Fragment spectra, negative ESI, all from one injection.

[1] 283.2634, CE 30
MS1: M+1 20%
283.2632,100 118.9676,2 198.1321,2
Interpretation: Composition C18H35O2-; not identified further. This scan alone may not settle the call. Elutes at 736 s.

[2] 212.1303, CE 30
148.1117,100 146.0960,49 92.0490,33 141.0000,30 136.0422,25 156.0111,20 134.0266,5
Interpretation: Unassigned. The spectrum may be mixed. Elutes at 734 s.

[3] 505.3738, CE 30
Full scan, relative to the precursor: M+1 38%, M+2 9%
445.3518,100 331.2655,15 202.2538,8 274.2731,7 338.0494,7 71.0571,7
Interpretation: Ion formula probably C27H53O8-. Confidence 0.77. Elutes at 735 s.
Peak formulas, by exact mass: 445.3518 C25H49O6-

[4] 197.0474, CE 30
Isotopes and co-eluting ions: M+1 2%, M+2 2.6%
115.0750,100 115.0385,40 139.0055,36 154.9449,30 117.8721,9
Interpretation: Tentative formulas, best first: C6H13O5S- 0.76. If right, neutral C6H14O5S, [M-H]-. Under C6H13O5S-: peaks explained: 139.0055 C3H7O4S-, 115.0750 C6H11O2-, 115.0385 C5H7O3-. Elutes at 736 s.

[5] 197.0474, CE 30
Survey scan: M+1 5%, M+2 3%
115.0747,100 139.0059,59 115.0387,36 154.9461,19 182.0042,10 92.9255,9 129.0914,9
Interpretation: Tentative formulas, best first: C6H13O5S- 0.83. If right, neutral C6H14O5S, [M-H]-. Under C6H13O5S-: peaks explained: 139.0059 C3H7O4S-, 115.0747 C6H11O2-, 115.0387 C5H7O3-. Elutes at 734 s.

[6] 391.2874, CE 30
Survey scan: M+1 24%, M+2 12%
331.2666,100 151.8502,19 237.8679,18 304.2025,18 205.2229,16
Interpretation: Neutral losses: C2H4O2 to 331.2666. Tentative formulas, best first: C21H43O4S- 0.17. Elutes at 737 s.

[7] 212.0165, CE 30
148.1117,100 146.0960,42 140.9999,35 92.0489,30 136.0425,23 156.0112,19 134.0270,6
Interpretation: No confident match or formula. The spectrum may be mixed. Elutes at 733 s.

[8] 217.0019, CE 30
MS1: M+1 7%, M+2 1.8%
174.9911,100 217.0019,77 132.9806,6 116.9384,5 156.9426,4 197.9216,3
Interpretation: Neutral losses: C2H2O to 174.9911. Tentative formulas, best first: C4H11O6P2- 0.21. Elutes at 734 s.

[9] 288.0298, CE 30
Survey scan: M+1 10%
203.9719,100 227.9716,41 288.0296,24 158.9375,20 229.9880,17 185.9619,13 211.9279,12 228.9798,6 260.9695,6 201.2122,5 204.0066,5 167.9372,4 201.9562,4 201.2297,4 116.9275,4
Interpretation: Likely inorganic or metal-containing ion. Confidence 0.80. Elutes at 737 s.

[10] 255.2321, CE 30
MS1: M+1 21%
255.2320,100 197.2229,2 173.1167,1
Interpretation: Ion formula probably C16H31O2-. Elutes at 735 s.

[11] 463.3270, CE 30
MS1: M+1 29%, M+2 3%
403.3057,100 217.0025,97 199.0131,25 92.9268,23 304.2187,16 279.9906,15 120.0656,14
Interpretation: Ion formula probably C24H47O8-. This scan alone may not settle the call. Much of the strong signal is not assigned to this ion. Elutes at 735 s.

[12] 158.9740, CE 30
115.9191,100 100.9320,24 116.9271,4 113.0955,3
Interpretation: Likely inorganic or metal-containing ion. Confidence 0.80. Elutes at 735 s.

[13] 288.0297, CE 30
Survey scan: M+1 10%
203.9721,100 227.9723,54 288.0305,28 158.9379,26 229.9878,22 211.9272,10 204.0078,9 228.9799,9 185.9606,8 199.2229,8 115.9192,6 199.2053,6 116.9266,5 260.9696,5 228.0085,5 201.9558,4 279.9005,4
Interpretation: Likely inorganic or metal-containing ion. Confidence 0.80. Elutes at 734 s.

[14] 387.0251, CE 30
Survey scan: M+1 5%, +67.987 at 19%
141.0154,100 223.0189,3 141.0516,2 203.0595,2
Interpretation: Probably not a sample metabolite as such: salt cluster ion, C10H15O10Na4-. Confidence 0.79. Elutes at 735 s.

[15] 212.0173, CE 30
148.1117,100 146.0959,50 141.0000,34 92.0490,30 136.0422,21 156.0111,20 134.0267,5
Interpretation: No confident match or formula. The spectrum may be mixed. Elutes at 737 s.

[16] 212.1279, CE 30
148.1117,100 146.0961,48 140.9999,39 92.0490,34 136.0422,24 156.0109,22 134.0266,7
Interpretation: Neutral losses: CH2O2 + H2O to 148.1117. The spectrum may be mixed. Elutes at 735 s.

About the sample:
Organism: Homo sapiens
Mass spectrometer: Thermo Q Exactive Plus Orbitrap
Study design: Jejunal lumen fluid was sampled from one human subject at about 30 minute intervals over 8 hours. Metabolite profiles across time give insight into gastrointestinal function, with diet and acetaminophen intake recorded.
Sample metadata: time: time point 14; method: CSH, negative mode; material: jejunum lumen supernatant; factor: Time point 14
Dataset: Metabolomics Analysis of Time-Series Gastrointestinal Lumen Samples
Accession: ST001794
